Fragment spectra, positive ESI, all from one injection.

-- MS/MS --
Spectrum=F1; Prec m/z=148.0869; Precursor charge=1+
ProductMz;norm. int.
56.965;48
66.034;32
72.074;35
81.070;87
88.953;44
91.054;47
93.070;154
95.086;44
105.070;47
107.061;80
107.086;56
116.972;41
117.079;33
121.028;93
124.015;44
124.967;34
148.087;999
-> Tentative composition C8H10N3+. RT 6.6 min.

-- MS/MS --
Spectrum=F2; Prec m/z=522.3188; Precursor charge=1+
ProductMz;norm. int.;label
57.034;50;C3H5O+
79.096;30;
85.029;903;C4H5O2+
86.097;65;C5H12N+
104.107;377;C5H14NO+
106.050;33;
133.145;33;
159.065;999;C7H11O4+
184.074;657;C5H15NO4P+
266.284;207;C18H36N+
324.727;36;
356.726;37;
364.263;330;
-> A weak lead: PE O-20:2;O, C25H48NO8P, [M+H]+. RT 6.6 min.

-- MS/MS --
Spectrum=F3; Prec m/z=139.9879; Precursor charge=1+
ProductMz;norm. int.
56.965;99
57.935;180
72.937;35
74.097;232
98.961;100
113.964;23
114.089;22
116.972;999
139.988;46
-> Likely inorganic or metal-containing ion. This scan alone may not settle the call. RT 6.6 min.

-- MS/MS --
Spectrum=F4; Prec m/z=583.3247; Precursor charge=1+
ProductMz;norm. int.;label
55.005;41;
57.070;192;C4H9+
69.070;42;C5H9+
71.086;200;C5H11+
81.034;47;C5H5O+
81.070;51;C6H9+
85.101;101;C6H13+
95.086;225;C7H11+
97.102;53;C7H13+
98.984;360;H4O4P+
109.101;82;C8H13+
155.010;999;C3H8O5P+
341.307;757;C21H41O3+
342.309;57;
380.161;50;
-> Likely the lipid LPI 18:0 (C27H53O12P, [M+H-H2O]+). RT 6.7 min.

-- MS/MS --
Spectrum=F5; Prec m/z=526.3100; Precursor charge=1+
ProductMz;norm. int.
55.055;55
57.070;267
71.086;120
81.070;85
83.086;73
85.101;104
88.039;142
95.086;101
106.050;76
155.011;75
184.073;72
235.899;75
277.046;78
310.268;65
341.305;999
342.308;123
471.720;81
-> By mass alone: 106.050 C3H8NO3+, 95.086 C7H11+, 88.039 C3H6NO2+, 85.101 C6H13+, 83.086 C6H11+, 81.070 C6H9+, 71.086 C5H11+, 57.070 C4H9+, 55.055 C4H7+. Formula: undetermined. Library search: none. RT 6.7 min.

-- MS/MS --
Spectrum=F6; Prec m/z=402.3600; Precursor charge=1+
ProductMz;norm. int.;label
60.081;35;
67.010;20;
71.905;23;
85.029;303;C4H5O2+
86.032;34;
283.263;999;C18H35O2+
284.267;53;
329.142;27;
329.792;24;
402.355;182;C23H48NO4+ (precursor)
-> Tentative composition C23H48NO4+. RT 6.7 min.

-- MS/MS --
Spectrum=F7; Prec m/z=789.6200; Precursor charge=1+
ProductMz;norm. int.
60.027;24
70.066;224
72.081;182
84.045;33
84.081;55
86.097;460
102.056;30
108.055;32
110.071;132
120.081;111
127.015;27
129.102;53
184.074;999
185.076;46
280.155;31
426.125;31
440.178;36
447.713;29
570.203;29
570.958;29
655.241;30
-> Tentative composition C44H87NO8P+. The selected precursor is its M+1 isotope peak. RT 6.7 min.

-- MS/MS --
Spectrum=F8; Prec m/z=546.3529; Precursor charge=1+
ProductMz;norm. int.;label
57.070;137;C4H9+
69.070;34;
71.086;102;C5H11+
81.070;49;C6H9+
83.086;43;C6H11+
85.101;78;C6H13+
86.097;359;C5H12N+
95.086;77;C7H11+
97.102;30;
104.107;53;C5H14NO+
109.101;51;C8H13+
146.982;999;C2H5NaO4P+
341.306;322;C21H41O3+
342.309;36;
487.280;312;C23H45NaO7P+ (loss of C3H9N)
488.284;40;
546.354;109;C26H54NNaO7P+ (precursor)
-> C26H54NNaO7P+; most likely C26H54NO7P as [M+Na]+. No structure assigned. RT 6.7 min.

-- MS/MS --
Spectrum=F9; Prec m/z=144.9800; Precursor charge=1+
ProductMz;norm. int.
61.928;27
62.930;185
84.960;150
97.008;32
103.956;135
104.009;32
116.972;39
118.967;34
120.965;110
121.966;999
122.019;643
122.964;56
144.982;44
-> Likely inorganic or metal-containing ion. RT 6.7 min.

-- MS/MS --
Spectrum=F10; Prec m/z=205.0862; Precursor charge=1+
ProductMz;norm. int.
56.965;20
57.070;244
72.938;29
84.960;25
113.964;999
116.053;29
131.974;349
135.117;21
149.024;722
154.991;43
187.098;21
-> The ion is C12H13O3+. Much of the strong signal is not assigned to this ion. RT 6.7 min.

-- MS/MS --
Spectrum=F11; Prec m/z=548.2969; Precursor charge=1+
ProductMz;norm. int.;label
57.070;96;C4H9+
67.054;68;C5H7+
71.086;120;C5H11+
81.071;104;C6H9+
85.029;331;C4H5O2+
86.096;500;C5H12N+
87.100;143;
95.085;77;C7H11+
104.107;327;C5H14NO+
120.967;160;
146.982;999;C2H5NaO4P+
159.065;479;C7H11O4+
184.073;458;
207.998;324;C3H8NNaO6P+
341.306;310;C21H41O3+
342.310;398;
343.310;100;
390.276;122;C20H41NO4P+
436.905;73;
461.264;106;C21H43NaO7P+ (loss of C3H5NO2)
488.284;430;
-> A weak lead: LPS 18:0, C24H48NO9P, [M+Na]+. RT 6.7 min.

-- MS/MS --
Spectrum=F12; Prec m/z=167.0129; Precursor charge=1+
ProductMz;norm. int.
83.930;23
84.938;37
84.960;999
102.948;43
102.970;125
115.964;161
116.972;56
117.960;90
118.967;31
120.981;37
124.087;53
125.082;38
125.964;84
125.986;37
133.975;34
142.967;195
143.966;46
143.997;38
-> Likely inorganic or metal-containing ion. RT 6.8 min.

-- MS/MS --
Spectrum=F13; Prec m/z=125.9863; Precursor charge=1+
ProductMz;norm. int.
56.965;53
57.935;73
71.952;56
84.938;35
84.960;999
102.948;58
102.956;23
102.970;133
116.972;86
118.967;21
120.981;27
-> Likely inorganic or metal-containing ion. RT 6.8 min.

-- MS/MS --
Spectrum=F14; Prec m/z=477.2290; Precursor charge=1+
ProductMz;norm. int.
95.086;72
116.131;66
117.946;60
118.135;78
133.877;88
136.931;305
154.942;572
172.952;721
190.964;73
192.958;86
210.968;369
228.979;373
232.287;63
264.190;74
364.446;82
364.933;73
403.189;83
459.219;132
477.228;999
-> Mass differences fit H2O to 459.219. By mass alone: 95.086 C7H11+. Formula: undetermined. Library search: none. RT 6.8 min.

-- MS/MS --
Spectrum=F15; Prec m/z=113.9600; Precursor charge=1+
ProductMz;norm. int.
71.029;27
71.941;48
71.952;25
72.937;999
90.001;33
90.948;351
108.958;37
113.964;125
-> Likely inorganic or metal-containing ion. RT 6.8 min.

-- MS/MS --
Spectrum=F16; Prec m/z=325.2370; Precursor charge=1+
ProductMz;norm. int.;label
67.055;26;
71.086;137;C5H11+
81.070;37;
83.086;41;C6H11+
97.101;50;C7H13+
99.081;115;C6H11O+
107.085;36;
119.086;24;
125.096;102;C8H13O+
156.809;21;
203.127;25;
208.879;21;
233.900;28;
275.199;33;
276.205;27;
293.211;999;C18H29O3+ (loss of CH4O)
294.215;161;
307.226;91;C19H31O3+ (loss of H2O)
315.982;22;
-> A weak lead: FA 18:3;O2 methyl ester, C19H32O4, [M+H]+. RT 6.8 min.

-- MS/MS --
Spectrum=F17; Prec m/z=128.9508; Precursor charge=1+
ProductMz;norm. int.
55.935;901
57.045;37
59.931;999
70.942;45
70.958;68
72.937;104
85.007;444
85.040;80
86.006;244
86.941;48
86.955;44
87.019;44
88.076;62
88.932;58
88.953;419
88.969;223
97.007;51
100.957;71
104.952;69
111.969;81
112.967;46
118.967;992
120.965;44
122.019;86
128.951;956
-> Likely inorganic or metal-containing ion. RT 6.8 min.

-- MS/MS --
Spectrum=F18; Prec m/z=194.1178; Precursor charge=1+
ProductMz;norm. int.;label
58.066;191;C3H8N+
71.952;47;
107.049;29;C7H7O+ (loss of C4H9NO)
111.968;43;
112.967;45;
112.978;29;
130.967;12;
130.989;12;
135.044;598;C8H7O2+ (loss of C3H9N)
136.048;29;
148.978;19;
194.118;999;C11H16NO2+ (precursor)
-> C11H16NO2+; most likely C11H16NO2 as [M]+. No structure assigned. RT 6.8 min.
Chance of each structure for C11H16NO2 [M]+: (4-carboxyphenyl)methyl-trimethylazanium, C[N+](C)(C)Cc1ccc(C(=O)O)cc1, p=0.48 | (3-carboxyphenyl)methyl-trimethylazanium, C[N+](C)(C)Cc1cccc(C(=O)O)c1, p=0.03 | none of these, p=0.49

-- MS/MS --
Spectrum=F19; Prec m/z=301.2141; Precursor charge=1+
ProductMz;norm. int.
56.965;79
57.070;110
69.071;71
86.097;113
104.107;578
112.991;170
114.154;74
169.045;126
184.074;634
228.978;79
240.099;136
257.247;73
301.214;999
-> By mass alone: 86.097 C5H12N+, 57.070 C4H9+. Formula: undetermined. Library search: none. RT 6.9 min.

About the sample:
Source: Mus musculus
Acquired on: Q Exactive
Preparation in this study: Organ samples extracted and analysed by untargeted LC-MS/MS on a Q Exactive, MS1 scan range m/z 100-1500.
Sex: female
Material: thymus
Title: ABX 3D Mouse Plates 22-28
Keywords: 3DMouse
